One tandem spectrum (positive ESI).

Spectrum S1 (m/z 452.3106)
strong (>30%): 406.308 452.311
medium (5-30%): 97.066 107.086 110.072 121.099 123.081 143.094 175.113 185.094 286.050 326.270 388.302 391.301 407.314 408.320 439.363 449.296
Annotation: Losses from the precursor: CO2 to 408.320, CH2O2 to 406.308. Formula candidates: C24H42N3O5+, score 0.15. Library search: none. RT 4.8 min.

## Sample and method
Source: Ceratotherium simum simum
MS platform: maXis
Preparation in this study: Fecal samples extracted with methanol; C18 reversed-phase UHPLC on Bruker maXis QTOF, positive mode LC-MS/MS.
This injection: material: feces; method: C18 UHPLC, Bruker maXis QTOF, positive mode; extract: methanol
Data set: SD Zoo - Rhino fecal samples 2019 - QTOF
Keywords: rhino, transition, fecal metabolome
